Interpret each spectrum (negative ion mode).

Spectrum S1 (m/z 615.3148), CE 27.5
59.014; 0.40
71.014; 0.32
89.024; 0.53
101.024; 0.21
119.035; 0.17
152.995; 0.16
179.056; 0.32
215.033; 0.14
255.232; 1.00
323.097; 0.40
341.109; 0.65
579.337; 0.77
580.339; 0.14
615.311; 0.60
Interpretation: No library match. No formula scored well. Small ions: 101.024 C4H5O3-, 89.024 C3H5O3-, 71.014 C3H3O2-, 59.014 C2H3O2-. Often a marker: 89.024 (lactate); isomers are possible.

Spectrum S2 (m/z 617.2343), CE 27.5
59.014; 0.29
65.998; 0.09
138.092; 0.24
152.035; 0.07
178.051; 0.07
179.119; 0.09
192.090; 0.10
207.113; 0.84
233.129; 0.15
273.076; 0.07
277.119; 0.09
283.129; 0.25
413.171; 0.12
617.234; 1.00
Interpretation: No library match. No formula scored well. Small ions: 59.014 C2H3O2-.

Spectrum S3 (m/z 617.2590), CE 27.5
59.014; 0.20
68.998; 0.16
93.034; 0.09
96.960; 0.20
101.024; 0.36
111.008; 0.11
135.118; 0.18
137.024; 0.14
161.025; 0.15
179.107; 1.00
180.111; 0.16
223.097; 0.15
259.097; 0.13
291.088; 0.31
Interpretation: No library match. No formula scored well. Small ions: 137.024 C7H5O3-, 135.118 C10H15-, 101.024 C4H5O3-, 93.034 C6H5O-, 59.014 C2H3O2-.

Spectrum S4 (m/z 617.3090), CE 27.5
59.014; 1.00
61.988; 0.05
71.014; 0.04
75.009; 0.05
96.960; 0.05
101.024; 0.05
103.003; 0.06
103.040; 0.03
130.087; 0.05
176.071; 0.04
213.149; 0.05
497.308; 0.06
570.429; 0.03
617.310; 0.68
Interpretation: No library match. Ranked ion formulas (unconfirmed): C33H49N2O5S2-, score 0.17. Small ions: 103.003 C3H3O4-, 75.009 C2H3O3-, 59.014 C2H3O2-.

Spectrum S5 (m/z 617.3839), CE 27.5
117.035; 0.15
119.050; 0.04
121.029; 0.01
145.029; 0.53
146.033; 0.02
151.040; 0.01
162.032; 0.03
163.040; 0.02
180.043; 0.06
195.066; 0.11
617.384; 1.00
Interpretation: Tentatively 3-O-E-p-coumaroyl alphitolic acid, C=C(C)C1CCC2(C(=O)O)CCC3(C)C(CCC4C5(C)CC(O)C(OC(=O)C=Cc6ccc(O)cc6)C(C)(C)C5CCC43C)C12 or a related isomer (C39H54O6, [M-H]-). Class: Prenol lipids.
Ranked candidates for C39H54O6 [M-H]-: 10% 3-O-cis-Coumaroylmaslinic acid, CC1(C)CCC2(C(=O)O)CCC3(C)C(=CCC4C5(C)CC(O)C(OC(=O)C=Cc6ccc(O)cc6)C(C)(C)C5CCC43C)C2C1; 5% CC1CCC2(C(=O)O)CCC3(C)C(=CCC4C5(C)CC(O)C(OC(=O)C=Cc6ccc(O)cc6)C(C)(C)C5CCC43C)C2C1C; 5% 3-O-E-p-coumaroyl alphitolic acid, C=C(C)C1CCC2(C(=O)O)CCC3(C)C(CCC4C5(C)CC(O)C(OC(=O)C=Cc6ccc(O)cc6)C(C)(C)C5CCC43C)C12; 4% CC1CC(C(=O)O)C2CCC3(C)C(=CCC4C5(C)CC(O)C(OC(=O)C=Cc6ccc(O)cc6)C(C)(C)C5CCC43C)C2C1C; 76% not listed
Peaks: m/z 117.035 C8H5O-; m/z 119.050 C8H7O-; m/z 145.029 C9H5O2-; m/z 180.043 C9H8O4-•; m/z 195.066 C10H11O4-; m/z 617.384 C39H53O6- (precursor)

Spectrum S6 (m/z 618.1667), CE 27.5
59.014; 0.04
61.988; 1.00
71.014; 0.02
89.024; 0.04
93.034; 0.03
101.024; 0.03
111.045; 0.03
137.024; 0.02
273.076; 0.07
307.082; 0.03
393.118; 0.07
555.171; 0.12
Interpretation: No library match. No formula scored well.

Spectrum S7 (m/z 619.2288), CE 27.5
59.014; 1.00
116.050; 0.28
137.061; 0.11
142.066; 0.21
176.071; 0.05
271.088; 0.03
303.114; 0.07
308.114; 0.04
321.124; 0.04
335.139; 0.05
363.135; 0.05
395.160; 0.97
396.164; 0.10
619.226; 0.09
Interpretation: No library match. No formula scored well. Small ions: 142.066 C10H8N-, 116.050 C8H6N-, 59.014 C2H3O2-.

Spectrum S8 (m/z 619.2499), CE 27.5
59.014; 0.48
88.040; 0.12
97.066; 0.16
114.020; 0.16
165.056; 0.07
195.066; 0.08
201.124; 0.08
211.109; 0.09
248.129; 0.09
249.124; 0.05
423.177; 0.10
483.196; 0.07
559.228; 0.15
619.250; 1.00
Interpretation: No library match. No formula scored well. Small ions: 114.020 C4H4NO3-, 97.066 C6H9O-, 88.040 C3H6NO2-, 59.014 C2H3O2-.

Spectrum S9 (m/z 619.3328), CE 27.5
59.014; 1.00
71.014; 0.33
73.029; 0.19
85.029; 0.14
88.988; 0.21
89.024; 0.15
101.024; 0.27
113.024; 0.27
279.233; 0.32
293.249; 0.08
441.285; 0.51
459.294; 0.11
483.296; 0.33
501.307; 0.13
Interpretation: C30H51O13-; most likely C30H52O13 as [M-H]-. No structure assigned.
Peaks: m/z 59.014 C2H3O2-; m/z 71.014 C3H3O2-; m/z 73.029 C3H5O2-; m/z 85.029 C4H5O2-; m/z 88.988 C2HO4-; m/z 89.024 C3H5O3-; m/z 101.024 C4H5O3-; m/z 113.024 C5H5O3-; m/z 279.233 C18H31O2-; m/z 293.249 C19H33O2-; m/z 501.307 C26H45O9-

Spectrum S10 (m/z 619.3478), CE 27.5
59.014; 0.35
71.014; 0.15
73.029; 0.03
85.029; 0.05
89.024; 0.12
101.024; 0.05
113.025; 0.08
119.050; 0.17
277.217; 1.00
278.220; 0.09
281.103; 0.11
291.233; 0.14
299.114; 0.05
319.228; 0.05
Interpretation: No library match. No formula scored well. Small ions: 113.025 C5H5O3-, 89.024 C3H5O3-, 71.014 C3H3O2-, 59.014 C2H3O2-.

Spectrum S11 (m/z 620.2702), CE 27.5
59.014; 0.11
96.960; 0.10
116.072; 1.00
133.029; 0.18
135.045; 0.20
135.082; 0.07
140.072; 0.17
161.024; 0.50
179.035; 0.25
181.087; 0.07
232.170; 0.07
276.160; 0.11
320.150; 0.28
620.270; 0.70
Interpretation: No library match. No formula scored well. Small ions: 135.082 C9H11O-, 116.072 C5H10NO2-, 59.014 C2H3O2-.

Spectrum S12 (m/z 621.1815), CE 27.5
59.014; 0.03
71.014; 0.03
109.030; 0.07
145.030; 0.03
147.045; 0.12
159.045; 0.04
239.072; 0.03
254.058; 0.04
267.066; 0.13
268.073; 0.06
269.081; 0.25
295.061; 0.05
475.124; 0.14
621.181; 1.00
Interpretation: C29H33O15-; most likely C29H34O15 as [M-H]-. No structure assigned.
Peaks: m/z 59.014 C2H3O2-; m/z 71.014 C3H3O2-; m/z 109.030 C6H5O2-; m/z 145.030 C9H5O2-; m/z 147.045 C9H7O2-; m/z 159.045 C10H7O2-; m/z 239.072 C15H11O3-; m/z 475.124 C23H23O11-; m/z 621.181 C29H33O15- (precursor)

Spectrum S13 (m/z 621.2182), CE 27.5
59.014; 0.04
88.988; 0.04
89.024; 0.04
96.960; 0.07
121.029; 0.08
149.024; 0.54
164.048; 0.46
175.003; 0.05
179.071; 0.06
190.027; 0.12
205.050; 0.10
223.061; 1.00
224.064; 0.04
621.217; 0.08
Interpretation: Tentative composition C30H37O14-.
Peaks: m/z 89.024 C3H5O3-; m/z 121.029 C7H5O2-; m/z 149.024 C8H5O3-; m/z 164.048 C9H8O3-•; m/z 179.071 C10H11O3-; m/z 190.027 C10H6O4-•; m/z 205.050 C11H9O4-; m/z 223.061 C11H11O5-; m/z 621.217 C30H37O14- (precursor)

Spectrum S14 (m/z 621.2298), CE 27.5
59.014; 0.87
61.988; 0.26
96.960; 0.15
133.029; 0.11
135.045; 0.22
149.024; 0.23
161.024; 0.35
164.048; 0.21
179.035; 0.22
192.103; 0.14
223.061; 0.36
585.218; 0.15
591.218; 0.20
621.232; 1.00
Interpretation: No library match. No formula scored well. Small ions: 59.014 C2H3O2-.

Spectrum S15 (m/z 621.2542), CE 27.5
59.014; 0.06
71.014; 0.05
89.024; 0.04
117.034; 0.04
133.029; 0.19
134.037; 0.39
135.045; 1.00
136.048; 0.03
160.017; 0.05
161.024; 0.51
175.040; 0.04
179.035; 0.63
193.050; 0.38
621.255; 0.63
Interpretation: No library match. No formula scored well. Small ions: 71.014 C3H3O2-, 59.014 C2H3O2-.

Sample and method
Source given for the study: Osmanthus fragrans
MS platform: Q Exactive
Study: Reference metabolome of Osmanthus fragrans, several tissues, redundant spectra removed
